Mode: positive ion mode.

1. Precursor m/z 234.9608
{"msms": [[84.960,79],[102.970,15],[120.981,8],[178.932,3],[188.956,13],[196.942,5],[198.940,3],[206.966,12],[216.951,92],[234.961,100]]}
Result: Reads as inorganic or metal-containing ion. RT 0.2 min.

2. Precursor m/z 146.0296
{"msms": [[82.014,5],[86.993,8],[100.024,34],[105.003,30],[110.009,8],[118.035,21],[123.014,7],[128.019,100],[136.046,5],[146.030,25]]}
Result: Probably not a sample metabolite as such: magnesium adduct ion, MgC3H8NO4+. RT 0.2 min.

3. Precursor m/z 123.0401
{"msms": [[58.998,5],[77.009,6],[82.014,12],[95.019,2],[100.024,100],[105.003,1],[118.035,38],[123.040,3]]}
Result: Probably not a sample metabolite as such: magnesium adduct ion, MgC4H7N2O+. RT 0.2 min.

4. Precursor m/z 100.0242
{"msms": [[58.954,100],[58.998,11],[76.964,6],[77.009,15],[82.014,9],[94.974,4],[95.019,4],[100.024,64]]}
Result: Probably not a sample metabolite as such: magnesium adduct ion, MgC2H6NO2+. RT 0.3 min.

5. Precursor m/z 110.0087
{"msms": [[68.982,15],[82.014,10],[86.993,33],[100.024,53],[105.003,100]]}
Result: Probably not a sample metabolite as such: magnesium adduct ion, MgC3H4NO2+. RT 0.3 min.

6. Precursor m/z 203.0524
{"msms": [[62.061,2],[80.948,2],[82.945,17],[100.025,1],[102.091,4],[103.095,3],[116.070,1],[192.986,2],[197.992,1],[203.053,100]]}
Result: Ion formula probably C6H12NaO6+. A better scan would help confirm this. RT 0.3 min.

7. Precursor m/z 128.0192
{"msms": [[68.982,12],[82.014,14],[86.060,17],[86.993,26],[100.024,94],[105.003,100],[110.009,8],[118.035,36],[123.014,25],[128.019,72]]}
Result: Probably not a sample metabolite as such: magnesium adduct ion, MgC3H6NO3+. RT 0.3 min.

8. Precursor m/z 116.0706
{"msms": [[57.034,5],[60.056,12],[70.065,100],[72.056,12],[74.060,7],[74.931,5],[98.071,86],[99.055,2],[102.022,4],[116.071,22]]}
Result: [M+H]+ of C5H9NO2; best candidate, uncertain: Proline, O=C(O)C1CCCN1. Class: Carboxylic acids and derivatives. RT 0.3 min.
Ranked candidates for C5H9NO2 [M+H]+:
Proline, O=C(O)C1CCCN1 (0.61)
3-imino-2-methylbutanoic acid, CC(=N)C(C)C(=O)O (0.05)
2-(prop-1-enylamino)acetic acid, CC=CNCC(=O)O (0.05)
none of these (0.29)
Peaks:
116.071 = precursor
74.060 = C3H8NO+ loss of C2H2O
70.065 = C4H8N+ loss of CH2O2
57.034 = C3H5O+ loss of C2H5NO

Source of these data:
Source given for the study: environmental samples
MS platform: Q Exactive
Preparation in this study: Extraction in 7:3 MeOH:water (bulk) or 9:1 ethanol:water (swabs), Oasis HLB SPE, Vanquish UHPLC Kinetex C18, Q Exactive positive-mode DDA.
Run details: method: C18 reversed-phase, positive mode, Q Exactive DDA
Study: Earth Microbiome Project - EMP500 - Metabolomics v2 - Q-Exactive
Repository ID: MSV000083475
